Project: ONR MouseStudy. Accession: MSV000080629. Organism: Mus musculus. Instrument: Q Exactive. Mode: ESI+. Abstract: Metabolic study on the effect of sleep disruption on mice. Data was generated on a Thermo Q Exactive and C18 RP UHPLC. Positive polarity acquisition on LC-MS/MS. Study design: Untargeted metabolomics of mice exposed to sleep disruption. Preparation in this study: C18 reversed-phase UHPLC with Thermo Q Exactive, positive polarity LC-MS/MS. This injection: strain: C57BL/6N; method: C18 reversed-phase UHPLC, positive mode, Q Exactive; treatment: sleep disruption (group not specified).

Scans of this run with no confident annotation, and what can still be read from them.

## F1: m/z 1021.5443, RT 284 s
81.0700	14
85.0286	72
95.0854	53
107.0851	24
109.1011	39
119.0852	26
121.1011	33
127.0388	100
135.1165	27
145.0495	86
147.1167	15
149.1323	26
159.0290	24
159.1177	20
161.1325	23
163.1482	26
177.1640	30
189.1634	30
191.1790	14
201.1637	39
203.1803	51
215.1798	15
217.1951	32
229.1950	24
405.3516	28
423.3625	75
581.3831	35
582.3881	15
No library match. No formula scored well. Low-mass fragments fit 109.1011 C8H13+, 95.0854 C7H11+, 85.0286 C4H5O2+.

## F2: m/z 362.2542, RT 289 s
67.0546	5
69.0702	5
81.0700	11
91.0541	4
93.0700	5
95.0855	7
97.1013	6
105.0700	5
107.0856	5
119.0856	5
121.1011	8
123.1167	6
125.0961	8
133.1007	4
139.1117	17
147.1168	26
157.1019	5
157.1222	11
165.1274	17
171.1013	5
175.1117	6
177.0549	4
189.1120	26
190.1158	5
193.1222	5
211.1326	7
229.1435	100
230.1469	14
Assigned ions: 229.1435 C12H21O4+, 147.1168 C11H15+. C18H36NO6+; most likely C18H32O6 as [M+NH4]+. No structure assigned. (p = 0.76)

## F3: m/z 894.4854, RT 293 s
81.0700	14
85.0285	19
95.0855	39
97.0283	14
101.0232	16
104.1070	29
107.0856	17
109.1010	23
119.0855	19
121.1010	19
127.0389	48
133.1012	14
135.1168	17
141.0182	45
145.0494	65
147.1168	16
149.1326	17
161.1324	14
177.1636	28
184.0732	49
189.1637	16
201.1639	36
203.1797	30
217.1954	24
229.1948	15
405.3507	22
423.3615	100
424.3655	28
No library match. No formula scored well. Low-mass fragments fit 109.1010 C8H13+, 104.1070 C5H14NO+, 95.0855 C7H11+.

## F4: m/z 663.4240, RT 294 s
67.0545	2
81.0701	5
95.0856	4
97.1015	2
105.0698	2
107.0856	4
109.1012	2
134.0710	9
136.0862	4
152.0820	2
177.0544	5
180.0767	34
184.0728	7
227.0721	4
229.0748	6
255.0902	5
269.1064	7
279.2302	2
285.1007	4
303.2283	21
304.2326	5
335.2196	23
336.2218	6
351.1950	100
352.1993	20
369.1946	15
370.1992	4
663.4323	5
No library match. No formula scored well. Low-mass fragments fit 134.0710 C7H8N3+, 81.0701 C6H9+.

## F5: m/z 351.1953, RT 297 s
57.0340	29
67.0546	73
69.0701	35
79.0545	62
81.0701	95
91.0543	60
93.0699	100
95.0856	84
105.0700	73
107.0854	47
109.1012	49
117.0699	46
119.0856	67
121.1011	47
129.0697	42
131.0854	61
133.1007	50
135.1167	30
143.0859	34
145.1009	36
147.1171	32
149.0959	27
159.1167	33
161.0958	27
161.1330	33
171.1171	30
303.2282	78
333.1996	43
Main product ions: 119.0856 C9H11+, 105.0700 C8H9+, 95.0856 C7H11+, 93.0699 C7H9+, 81.0701 C6H9+, 67.0546 C5H7+. Ion formula probably C23H27O3+. (p = 0.52)

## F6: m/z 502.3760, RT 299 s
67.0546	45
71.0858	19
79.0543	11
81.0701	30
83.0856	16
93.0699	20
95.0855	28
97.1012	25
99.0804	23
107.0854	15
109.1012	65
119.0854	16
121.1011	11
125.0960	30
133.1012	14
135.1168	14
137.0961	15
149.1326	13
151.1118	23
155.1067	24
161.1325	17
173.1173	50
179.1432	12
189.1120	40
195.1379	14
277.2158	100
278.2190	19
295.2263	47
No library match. No formula scored well. Low-mass fragments fit 109.1012 C8H13+, 81.0701 C6H9+, 67.0546 C5H7+.

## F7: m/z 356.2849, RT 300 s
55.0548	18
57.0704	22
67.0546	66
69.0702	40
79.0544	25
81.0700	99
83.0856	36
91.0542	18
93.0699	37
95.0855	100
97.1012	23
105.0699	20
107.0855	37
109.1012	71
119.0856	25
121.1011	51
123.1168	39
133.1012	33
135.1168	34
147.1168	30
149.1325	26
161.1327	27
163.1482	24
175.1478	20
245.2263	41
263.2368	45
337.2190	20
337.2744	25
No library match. No formula scored well. Low-mass fragments fit 109.1012 C8H13+, 95.0855 C7H11+, 81.0700 C6H9+.

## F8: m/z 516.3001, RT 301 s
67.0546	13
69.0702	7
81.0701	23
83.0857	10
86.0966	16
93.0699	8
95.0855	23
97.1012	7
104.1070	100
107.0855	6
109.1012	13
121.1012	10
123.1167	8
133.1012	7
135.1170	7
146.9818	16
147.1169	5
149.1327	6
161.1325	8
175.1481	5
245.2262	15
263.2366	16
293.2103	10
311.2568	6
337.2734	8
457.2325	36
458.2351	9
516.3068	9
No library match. No formula scored well. Low-mass fragments fit 104.1070 C5H14NO+, 95.0855 C7H11+, 81.0701 C6H9+.

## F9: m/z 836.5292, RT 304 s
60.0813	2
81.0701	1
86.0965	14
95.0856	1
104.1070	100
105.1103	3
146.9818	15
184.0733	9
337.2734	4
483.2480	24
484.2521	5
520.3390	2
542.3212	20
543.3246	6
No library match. No formula scored well. Low-mass fragments fit 104.1070 C5H14NO+, 86.0965 C5H12N+.
